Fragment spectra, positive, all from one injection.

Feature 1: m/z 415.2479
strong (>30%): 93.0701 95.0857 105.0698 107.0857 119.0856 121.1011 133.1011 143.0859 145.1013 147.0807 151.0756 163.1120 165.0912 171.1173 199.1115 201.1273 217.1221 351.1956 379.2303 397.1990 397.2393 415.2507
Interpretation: Small ions: 171.1173 C13H15+, 163.1120 C11H15O+, 151.0756 C9H11O2+, 143.0859 C11H11+, 133.1011 C10H13+, 121.1011 C9H13+, 119.0856 C9H11+, 107.0857 C8H11+, 105.0698 C8H9+, 95.0857 C7H11+, 93.0701 C7H9+. Observed at 496 s.

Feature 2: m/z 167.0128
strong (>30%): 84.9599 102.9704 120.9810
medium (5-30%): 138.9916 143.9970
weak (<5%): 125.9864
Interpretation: Reads as inorganic or metal-containing ion. (p = 0.80). Observed at 497 s.

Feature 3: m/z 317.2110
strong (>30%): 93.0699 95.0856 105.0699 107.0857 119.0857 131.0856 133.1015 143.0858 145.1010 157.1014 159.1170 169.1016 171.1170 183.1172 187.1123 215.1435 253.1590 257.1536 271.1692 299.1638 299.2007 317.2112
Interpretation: Small ions: 171.1170 C13H15+, 169.1016 C13H13+, 159.1170 C12H15+, 143.0858 C11H11+, 133.1015 C10H13+, 131.0856 C10H11+, 119.0857 C9H11+, 107.0857 C8H11+, 105.0699 C8H9+, 95.0856 C7H11+, 93.0699 C7H9+. Observed at 488 s.

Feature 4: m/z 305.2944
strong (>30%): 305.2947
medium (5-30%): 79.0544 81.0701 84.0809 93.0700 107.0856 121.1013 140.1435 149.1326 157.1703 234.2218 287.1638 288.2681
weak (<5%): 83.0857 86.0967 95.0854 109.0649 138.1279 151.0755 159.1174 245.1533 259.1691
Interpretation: Small ions: 157.1703 C9H21N2+, 149.1326 C11H17+, 140.1435 C9H18N+, 138.1279 C9H16N+, 121.1013 C9H13+, 107.0856 C8H11+, 95.0854 C7H11+, 93.0700 C7H9+, 86.0967 C5H12N+, 84.0809 C5H10N+, 83.0857 C6H11+, 81.0701 C6H9+, 79.0544 C6H7+. Possible markers: 86.0967 (leucine or isoleucine immonium), 84.0809 (lysine or pipecolate immonium). Observed at 500 s.

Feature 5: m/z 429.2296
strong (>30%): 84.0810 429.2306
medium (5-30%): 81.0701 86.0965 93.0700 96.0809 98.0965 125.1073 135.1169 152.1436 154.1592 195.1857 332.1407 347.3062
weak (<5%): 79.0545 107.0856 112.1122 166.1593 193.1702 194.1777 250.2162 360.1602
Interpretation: Small ions: 166.1593 C11H20N+, 154.1592 C10H20N+, 152.1436 C10H18N+, 135.1169 C10H15+, 125.1073 C7H13N2+, 112.1122 C7H14N+, 107.0856 C8H11+, 98.0965 C6H12N+, 96.0809 C6H10N+, 93.0700 C7H9+, 86.0965 C5H12N+, 84.0810 C5H10N+, 81.0701 C6H9+, 79.0545 C6H7+. Possible markers: 86.0965 (leucine or isoleucine immonium), 84.0810 (lysine or pipecolate immonium). Observed at 500 s.

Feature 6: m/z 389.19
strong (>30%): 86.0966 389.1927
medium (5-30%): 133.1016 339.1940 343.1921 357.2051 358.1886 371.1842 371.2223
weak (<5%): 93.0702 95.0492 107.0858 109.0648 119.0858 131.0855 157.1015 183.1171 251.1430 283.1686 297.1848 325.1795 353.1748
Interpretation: Small ions: 133.1016 C10H13+, 86.0966 C5H12N+. Possible markers: 86.0966 (leucine or isoleucine immonium). Observed at 488 s.

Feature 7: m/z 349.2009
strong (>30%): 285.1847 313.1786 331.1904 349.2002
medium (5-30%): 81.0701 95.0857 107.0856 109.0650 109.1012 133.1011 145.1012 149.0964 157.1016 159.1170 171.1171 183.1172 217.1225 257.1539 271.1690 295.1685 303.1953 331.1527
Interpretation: Small ions: 171.1171 C13H15+, 159.1170 C12H15+, 149.0964 C10H13O+, 133.1011 C10H13+, 109.1012 C8H13+, 109.0650 C7H9O+, 107.0856 C8H11+, 95.0857 C7H11+, 81.0701 C6H9+. Observed at 501 s.

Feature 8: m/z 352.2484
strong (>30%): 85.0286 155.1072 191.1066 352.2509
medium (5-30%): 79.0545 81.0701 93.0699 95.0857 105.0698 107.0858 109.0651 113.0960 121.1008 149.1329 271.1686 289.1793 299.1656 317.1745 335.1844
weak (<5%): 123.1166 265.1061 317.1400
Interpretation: Small ions: 155.1072 C9H15O2+, 149.1329 C11H17+, 121.1008 C9H13+, 113.0960 C7H13O+, 109.0651 C7H9O+, 107.0858 C8H11+, 105.0698 C8H9+, 95.0857 C7H11+, 93.0699 C7H9+, 85.0286 C4H5O2+, 81.0701 C6H9+, 79.0545 C6H7+. Observed at 492 s.

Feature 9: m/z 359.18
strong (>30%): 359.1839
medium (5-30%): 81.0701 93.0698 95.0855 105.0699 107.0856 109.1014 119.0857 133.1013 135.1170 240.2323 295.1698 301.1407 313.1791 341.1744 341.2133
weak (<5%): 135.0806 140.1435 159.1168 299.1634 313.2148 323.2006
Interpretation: Small ions: 159.1168 C12H15+, 140.1435 C9H18N+, 135.1170 C10H15+, 135.0806 C9H11O+, 133.1013 C10H13+, 119.0857 C9H11+, 109.1014 C8H13+, 107.0856 C8H11+, 105.0699 C8H9+, 95.0855 C7H11+, 93.0698 C7H9+, 81.0701 C6H9+. Observed at 493 s.

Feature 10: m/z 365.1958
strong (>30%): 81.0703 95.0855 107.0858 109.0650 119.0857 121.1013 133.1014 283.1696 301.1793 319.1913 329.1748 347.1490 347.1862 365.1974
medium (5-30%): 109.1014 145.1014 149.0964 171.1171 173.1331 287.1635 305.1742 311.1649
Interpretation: Small ions: 173.1331 C13H17+, 171.1171 C13H15+, 149.0964 C10H13O+, 133.1014 C10H13+, 121.1013 C9H13+, 119.0857 C9H11+, 109.1014 C8H13+, 109.0650 C7H9O+, 107.0858 C8H11+, 95.0855 C7H11+, 81.0703 C6H9+. Observed at 485 s.

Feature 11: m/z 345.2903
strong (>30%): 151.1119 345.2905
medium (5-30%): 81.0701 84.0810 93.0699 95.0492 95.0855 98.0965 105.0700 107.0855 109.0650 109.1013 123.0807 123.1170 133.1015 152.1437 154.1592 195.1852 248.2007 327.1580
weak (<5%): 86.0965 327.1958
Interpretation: Small ions: 154.1592 C10H20N+, 152.1437 C10H18N+, 151.1119 C10H15O+, 133.1015 C10H13+, 123.1170 C9H15+, 123.0807 C8H11O+, 109.1013 C8H13+, 109.0650 C7H9O+, 107.0855 C8H11+, 105.0700 C8H9+, 98.0965 C6H12N+, 95.0855 C7H11+, 95.0492 C6H7O+, 93.0699 C7H9+, 86.0965 C5H12N+, 84.0810 C5H10N+, 81.0701 C6H9+. Possible markers: 84.0810 (lysine or pipecolate immonium). Observed at 495 s.

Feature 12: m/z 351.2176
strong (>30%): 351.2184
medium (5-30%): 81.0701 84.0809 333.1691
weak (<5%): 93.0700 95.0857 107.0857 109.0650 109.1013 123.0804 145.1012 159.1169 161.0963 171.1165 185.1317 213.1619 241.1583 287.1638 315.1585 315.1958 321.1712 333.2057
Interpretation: Small ions: 171.1165 C13H15+, 159.1169 C12H15+, 123.0804 C8H11O+, 109.1013 C8H13+, 109.0650 C7H9O+, 107.0857 C8H11+, 95.0857 C7H11+, 93.0700 C7H9+, 84.0809 C5H10N+, 81.0701 C6H9+. Possible markers: 84.0809 (lysine or pipecolate immonium). Observed at 484 s.

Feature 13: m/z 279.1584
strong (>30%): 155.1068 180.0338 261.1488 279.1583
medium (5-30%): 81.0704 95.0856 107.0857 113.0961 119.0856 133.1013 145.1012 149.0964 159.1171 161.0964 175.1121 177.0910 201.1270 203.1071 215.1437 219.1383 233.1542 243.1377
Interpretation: Small ions: 159.1171 C12H15+, 155.1068 C9H15O2+, 149.0964 C10H13O+, 133.1013 C10H13+, 119.0856 C9H11+, 113.0961 C7H13O+, 107.0857 C8H11+, 95.0856 C7H11+, 81.0704 C6H9+. Observed at 488 s.

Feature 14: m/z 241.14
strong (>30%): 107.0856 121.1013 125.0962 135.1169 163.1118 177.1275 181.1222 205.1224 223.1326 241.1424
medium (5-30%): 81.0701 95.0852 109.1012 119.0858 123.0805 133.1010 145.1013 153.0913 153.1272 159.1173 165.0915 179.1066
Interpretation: No annotation. Observed at 481 s.

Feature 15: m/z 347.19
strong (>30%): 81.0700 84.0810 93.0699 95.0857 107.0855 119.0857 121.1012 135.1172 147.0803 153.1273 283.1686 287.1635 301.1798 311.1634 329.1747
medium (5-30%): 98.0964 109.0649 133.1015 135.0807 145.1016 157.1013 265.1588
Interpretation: Small ions: 153.1273 C10H17O+, 135.1172 C10H15+, 135.0807 C9H11O+, 133.1015 C10H13+, 121.1012 C9H13+, 119.0857 C9H11+, 109.0649 C7H9O+, 107.0855 C8H11+, 98.0964 C6H12N+, 95.0857 C7H11+, 93.0699 C7H9+, 84.0810 C5H10N+, 81.0700 C6H9+. Possible markers: 84.0810 (lysine or pipecolate immonium). Observed at 501 s.

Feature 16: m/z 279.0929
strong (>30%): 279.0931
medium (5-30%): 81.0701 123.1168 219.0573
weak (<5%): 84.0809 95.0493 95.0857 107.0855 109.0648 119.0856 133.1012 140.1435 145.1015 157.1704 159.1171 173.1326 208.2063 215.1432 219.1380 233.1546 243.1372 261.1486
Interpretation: Small ions: 84.0809 C5H10N+. Observed at 500 s.

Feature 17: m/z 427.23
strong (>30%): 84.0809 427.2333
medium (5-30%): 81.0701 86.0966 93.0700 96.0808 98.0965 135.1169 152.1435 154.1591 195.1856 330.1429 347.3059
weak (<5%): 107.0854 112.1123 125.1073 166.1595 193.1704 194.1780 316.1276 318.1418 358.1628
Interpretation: Small ions: 166.1595 C11H20N+, 154.1591 C10H20N+, 152.1435 C10H18N+, 135.1169 C10H15+, 125.1073 C7H13N2+, 112.1123 C7H14N+, 107.0854 C8H11+, 98.0965 C6H12N+, 96.0808 C6H10N+, 93.0700 C7H9+, 86.0966 C5H12N+, 84.0809 C5H10N+, 81.0701 C6H9+. Possible markers: 86.0966 (leucine or isoleucine immonium), 84.0809 (lysine or pipecolate immonium). Observed at 502 s.

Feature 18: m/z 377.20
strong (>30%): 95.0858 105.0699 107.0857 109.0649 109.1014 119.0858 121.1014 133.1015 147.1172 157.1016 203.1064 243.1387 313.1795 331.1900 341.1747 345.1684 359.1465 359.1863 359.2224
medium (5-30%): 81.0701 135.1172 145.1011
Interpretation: Small ions: 147.1172 C11H15+, 135.1172 C10H15+, 133.1015 C10H13+, 121.1014 C9H13+, 119.0858 C9H11+, 109.1014 C8H13+, 109.0649 C7H9O+, 107.0857 C8H11+, 105.0699 C8H9+, 95.0858 C7H11+, 81.0701 C6H9+. Observed at 487 s.

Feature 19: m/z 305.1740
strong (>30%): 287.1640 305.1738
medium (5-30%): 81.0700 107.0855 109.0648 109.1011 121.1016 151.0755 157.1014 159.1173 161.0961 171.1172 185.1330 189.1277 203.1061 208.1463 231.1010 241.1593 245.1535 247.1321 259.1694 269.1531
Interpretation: Small ions: 171.1172 C13H15+, 159.1173 C12H15+, 151.0755 C9H11O2+, 121.1016 C9H13+, 109.1011 C8H13+, 109.0648 C7H9O+, 107.0855 C8H11+, 81.0700 C6H9+. Observed at 490 s.

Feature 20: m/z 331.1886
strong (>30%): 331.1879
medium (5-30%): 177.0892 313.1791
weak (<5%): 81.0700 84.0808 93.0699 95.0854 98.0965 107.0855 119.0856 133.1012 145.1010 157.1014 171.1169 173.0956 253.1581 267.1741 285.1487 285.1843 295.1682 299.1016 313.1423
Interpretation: Small ions: 171.1169 C13H15+, 133.1012 C10H13+, 119.0856 C9H11+, 107.0855 C8H11+, 98.0965 C6H12N+, 95.0854 C7H11+, 93.0699 C7H9+, 84.0808 C5H10N+, 81.0700 C6H9+. Possible markers: 84.0808 (lysine or pipecolate immonium). Observed at 493 s.

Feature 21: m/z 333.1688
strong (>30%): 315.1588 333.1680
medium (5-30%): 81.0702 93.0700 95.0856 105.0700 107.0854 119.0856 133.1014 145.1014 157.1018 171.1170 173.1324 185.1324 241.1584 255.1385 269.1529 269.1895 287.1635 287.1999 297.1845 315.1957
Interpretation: Small ions: 173.1324 C13H17+, 171.1170 C13H15+, 133.1014 C10H13+, 119.0856 C9H11+, 107.0854 C8H11+, 105.0700 C8H9+, 95.0856 C7H11+, 93.0700 C7H9+, 81.0702 C6H9+. Observed at 488 s.

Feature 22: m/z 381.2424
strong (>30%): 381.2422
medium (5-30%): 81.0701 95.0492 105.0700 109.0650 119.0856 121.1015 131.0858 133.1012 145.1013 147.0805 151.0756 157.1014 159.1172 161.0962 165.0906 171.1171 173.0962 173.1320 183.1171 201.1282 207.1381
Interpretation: Small ions: 173.1320 C13H17+, 171.1171 C13H15+, 159.1172 C12H15+, 151.0756 C9H11O2+, 133.1012 C10H13+, 131.0858 C10H11+, 121.1015 C9H13+, 119.0856 C9H11+, 109.0650 C7H9O+, 105.0700 C8H9+, 95.0492 C6H7O+, 81.0701 C6H9+. Observed at 485 s.

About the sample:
Source given for the study: environmental samples
Mass spectrometer: Q Exactive
Preparation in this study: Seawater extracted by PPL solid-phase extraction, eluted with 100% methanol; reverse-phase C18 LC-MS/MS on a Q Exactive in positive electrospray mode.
Run details: material: seawater dissolved organic matter; extract: PPL solid-phase extraction, methanol elution; method: C18 reverse phase, positive ESI, Q Exactive
Study: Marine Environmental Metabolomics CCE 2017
